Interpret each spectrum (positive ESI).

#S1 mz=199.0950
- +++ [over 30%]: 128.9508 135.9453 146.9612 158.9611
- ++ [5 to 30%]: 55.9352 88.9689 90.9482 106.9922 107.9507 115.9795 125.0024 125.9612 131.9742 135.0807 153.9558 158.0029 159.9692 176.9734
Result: By mass alone: 135.0807 C9H11O+. No confident formula. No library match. tR 1.2 min.

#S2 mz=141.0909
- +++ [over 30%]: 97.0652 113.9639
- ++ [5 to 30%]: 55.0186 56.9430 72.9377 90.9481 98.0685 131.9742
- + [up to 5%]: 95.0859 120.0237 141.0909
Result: Fragment formulas: 97.0652 C6H9O+, 55.0186 C3H3O+. Composition C8H13O2+; not identified further. Some main peaks are unassigned, so the spectrum may be mixed. tR 1.2 min.

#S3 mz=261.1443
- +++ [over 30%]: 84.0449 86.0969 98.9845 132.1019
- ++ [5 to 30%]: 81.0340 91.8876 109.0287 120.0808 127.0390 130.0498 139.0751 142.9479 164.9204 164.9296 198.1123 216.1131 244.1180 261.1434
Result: Precursor loses NH3 to 244.1180, C5H7NO3 to 132.1019. Peaks explained: 132.1019 C6H14NO2+, 86.0969 C5H12N+. [M+H]+ of C11H20N2O5; a weak lead is gamma-Glutamylleucine, CC(C)CC(NC(=O)CCC(N)C(=O)O)C(=O)O or something close to it. tR 1.2 min.
Structure candidates for C11H20N2O5 [M+H]+, most likely first: gamma-Glutamylleucine, CC(C)CC(NC(=O)CCC(N)C(=O)O)C(=O)O: 0.57 | gamma-Glu-Ile, CCC(C)C(NC(=O)CCC(N)C(=O)O)C(=O)O: 0.09 | something else: 0.34

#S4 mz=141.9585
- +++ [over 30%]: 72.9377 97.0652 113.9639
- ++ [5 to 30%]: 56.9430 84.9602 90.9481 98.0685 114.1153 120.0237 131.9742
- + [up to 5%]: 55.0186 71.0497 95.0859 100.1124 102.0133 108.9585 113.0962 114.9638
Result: Reads as iron adduct ion (FeC3H4NO2+). tR 1.2 min.

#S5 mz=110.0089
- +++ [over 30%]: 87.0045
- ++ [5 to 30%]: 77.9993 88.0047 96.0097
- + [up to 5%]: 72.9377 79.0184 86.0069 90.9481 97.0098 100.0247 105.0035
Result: Reads as magnesium adduct ion (MgC3H4NO2+). tR 1.2 min.

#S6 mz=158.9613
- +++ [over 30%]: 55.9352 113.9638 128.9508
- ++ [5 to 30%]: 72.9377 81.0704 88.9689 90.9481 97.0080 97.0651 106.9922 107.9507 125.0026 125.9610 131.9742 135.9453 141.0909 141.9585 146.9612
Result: Likely inorganic or metal-containing ion. tR 1.2 min.

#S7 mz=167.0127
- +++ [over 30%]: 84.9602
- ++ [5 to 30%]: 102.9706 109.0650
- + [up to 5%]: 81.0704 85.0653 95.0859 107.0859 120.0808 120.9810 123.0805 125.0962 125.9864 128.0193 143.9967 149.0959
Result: Reads as calcium adduct ion (CaC5H7N2O2+). tR 1.2 min.

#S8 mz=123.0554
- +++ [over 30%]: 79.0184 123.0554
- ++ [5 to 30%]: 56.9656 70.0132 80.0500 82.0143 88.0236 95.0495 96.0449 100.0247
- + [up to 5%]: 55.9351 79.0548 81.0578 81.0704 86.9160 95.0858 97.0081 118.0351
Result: Precursor loses HCN to 96.0449, HNCO to 80.0500. Fragments: 80.0500 C5H6N+, 79.0184 C5H3O+. Likely Nicotinamide, NC(=O)c1cccnc1 (C6H6N2O, [M+H]+). tR 1.3 min.

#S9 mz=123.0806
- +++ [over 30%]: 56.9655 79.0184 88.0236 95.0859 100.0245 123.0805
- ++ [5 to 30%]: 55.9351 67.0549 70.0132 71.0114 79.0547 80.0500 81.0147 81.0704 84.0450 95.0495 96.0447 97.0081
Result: Precursor loses CO to 95.0859, C2H4 to 95.0495, C2H2O to 81.0704. Main product ions: 95.0859 C7H11+, 95.0495 C6H7O+, 81.0704 C6H9+, 79.0547 C6H7+, 79.0184 C5H3O+, 67.0549 C5H7+. C8H11O+; most likely C8H10O as [M+H]+. No structure assigned. tR 1.4 min.

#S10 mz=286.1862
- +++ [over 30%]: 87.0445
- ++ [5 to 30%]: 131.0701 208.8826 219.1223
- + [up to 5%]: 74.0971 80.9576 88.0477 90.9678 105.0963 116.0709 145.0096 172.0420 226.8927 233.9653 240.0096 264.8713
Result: Main product ions: 219.1223 C10H19O5+, 131.0701 C6H11O3+, 87.0445 C4H7O2+. Tentative composition C11H28NO7+. tR 1.4 min.
Structure candidates for C11H24O7 [M+NH4]+, most likely first: COC(O)COCCOCCOCCOCCO: 0.15 | something else: 0.85

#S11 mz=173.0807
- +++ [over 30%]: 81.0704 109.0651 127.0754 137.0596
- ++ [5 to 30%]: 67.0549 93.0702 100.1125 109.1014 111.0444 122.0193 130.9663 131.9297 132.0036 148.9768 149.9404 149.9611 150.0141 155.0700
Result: Precursor loses H2O to 155.0700, 2 H2O to 137.0596, CH2O2 to 127.0754, CH2O2 + H2O to 109.0651. Peaks explained: 137.0596 C8H9O2+, 109.0651 C7H9O+, 81.0704 C6H9+. C8H13O4+; most likely C8H12O4 as [M+H]+. No structure assigned. tR 1.4 min.

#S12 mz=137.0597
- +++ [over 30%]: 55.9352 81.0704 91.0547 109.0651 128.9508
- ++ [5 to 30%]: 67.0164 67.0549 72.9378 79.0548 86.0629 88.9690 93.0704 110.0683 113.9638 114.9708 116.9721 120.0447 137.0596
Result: Precursor loses CO to 109.0651, CO2 to 93.0704, CH2O2 to 91.0547. Composition C8H9O2+; not identified further. A better scan would help confirm this. tR 1.4 min.
Structure candidates for C8H8O2 [M+H]+, most likely first: alpha-Methyl-2-furanacrolein, CC(C=O)=Cc1ccco1: 0.11 | cyclohexa-2,6-diene-1,2-dicarbaldehyde, O=CC1=CCCC=C1C=O: 0.03 | 3-(5-Methyl-2-furyl)prop-2-enal, Cc1ccc(C=CC=O)o1: 0.03 | something else: 0.83

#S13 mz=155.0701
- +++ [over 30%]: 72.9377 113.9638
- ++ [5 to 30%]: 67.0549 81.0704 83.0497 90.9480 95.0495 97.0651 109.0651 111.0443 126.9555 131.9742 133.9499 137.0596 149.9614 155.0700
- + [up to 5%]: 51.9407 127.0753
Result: Precursor loses CH2O2 to 109.0651, C2H2O3 to 81.0704. Peaks explained: 111.0443 C6H7O2+, 81.0704 C6H9+. Composition C8H11O3+; not identified further. Some main peaks are unassigned, so the spectrum may be mixed. tR 1.4 min.

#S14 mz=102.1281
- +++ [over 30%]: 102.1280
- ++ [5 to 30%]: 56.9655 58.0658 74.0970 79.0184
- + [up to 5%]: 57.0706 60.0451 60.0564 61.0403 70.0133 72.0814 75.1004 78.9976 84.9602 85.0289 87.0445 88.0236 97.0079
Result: Precursor loses C2H4 to 74.0970, C2H7N to 57.0706. Main product ions: 74.0970 C4H12N+, 72.0814 C4H10N+, 58.0658 C3H8N+, 57.0706 C4H9+. [M+H]+ of C6H15N; best candidate, uncertain: Triethylamine, CCN(CC)CC. tR 1.5 min.

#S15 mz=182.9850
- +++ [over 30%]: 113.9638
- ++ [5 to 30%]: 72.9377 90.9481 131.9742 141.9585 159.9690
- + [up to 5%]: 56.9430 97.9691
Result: Likely inorganic or metal-containing ion. tR 1.5 min.

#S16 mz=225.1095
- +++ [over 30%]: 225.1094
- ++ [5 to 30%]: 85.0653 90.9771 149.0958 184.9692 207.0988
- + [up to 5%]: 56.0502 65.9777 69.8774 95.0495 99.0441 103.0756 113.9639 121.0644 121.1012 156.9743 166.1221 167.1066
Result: Precursor loses H2O to 207.0988. C10H18NaO4+; most likely C10H18O4 as [M+Na]+. No structure assigned. A better scan would help confirm this. tR 1.5 min.

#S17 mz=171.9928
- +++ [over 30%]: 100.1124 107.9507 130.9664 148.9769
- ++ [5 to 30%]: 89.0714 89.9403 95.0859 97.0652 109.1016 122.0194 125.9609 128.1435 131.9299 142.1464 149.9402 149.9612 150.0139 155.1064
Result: Likely inorganic or metal-containing ion. tR 1.5 min.

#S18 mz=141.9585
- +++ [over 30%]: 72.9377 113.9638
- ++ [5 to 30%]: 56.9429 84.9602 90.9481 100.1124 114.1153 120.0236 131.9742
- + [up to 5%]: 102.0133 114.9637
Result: Likely inorganic or metal-containing ion. tR 1.6 min.

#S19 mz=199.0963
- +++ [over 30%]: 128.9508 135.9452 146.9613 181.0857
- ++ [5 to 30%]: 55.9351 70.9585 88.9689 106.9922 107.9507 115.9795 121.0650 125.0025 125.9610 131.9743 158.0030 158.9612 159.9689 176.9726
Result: Precursor loses H2O to 181.0857. Composition C10H15O4+; not identified further. A better scan would help confirm this. Some main peaks are unassigned, so the spectrum may be mixed. tR 1.6 min.

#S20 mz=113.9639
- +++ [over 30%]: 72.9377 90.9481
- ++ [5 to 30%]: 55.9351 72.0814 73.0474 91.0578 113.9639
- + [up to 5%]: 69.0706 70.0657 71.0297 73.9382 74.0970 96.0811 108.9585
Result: Reads as iron adduct ion (FeC2H4NO+). tR 1.6 min.

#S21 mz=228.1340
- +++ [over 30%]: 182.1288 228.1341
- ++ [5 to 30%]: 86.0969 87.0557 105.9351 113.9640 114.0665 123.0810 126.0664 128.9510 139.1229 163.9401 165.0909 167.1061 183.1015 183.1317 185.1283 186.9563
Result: Precursor loses HNCO to 185.1283, CH2O2 to 182.1288. C10H18N3O3+; most likely C10H17N3O3 as [M+H]+. No structure assigned. Class: Carboxylic acids and derivatives. tR 1.6 min.

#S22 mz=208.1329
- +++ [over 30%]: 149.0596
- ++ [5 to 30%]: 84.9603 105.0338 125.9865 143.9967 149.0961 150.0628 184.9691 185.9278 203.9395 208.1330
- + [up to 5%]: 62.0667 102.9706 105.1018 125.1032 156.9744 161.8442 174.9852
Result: Precursor loses C3H9N to 149.0596. Composition C12H18NO2+; not identified further. A better scan would help confirm this. tR 1.6 min.
Structure candidates for C12H17NO2 [M]+, most likely first: Phenylalanine betaine, C[N+](C)(C)C(Cc1ccccc1)C(=O)[O-]: 0.11 | something else: 0.89

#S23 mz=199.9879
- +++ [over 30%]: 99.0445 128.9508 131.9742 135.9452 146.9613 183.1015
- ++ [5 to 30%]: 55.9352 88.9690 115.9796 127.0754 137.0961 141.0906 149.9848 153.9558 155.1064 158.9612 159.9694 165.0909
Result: Reads as iron adduct ion (FeC5H8N2O3+). tR 1.6 min.

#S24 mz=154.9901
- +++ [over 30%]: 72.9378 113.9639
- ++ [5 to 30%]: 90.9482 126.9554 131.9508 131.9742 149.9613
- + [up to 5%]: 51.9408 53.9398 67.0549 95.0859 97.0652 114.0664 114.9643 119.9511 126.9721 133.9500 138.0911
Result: Likely inorganic or metal-containing ion. tR 1.7 min.

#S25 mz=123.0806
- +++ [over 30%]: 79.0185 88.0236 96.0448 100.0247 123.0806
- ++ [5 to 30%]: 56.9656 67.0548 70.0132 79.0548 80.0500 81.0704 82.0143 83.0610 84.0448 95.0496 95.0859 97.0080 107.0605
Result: Precursor loses CO to 95.0859, C2H4 to 95.0496, C2H2O to 81.0704. Assigned ions: 95.0859 C7H11+, 95.0496 C6H7O+, 81.0704 C6H9+, 79.0548 C6H7+, 79.0185 C5H3O+, 67.0548 C5H7+. C8H11O+; most likely C8H10O as [M+H]+. No structure assigned. tR 1.7 min.

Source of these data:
Species: Homo sapiens
Acquired on: Q Exactive
Study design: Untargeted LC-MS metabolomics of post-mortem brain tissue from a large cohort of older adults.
Sample metadata: material: brain tissue
Project: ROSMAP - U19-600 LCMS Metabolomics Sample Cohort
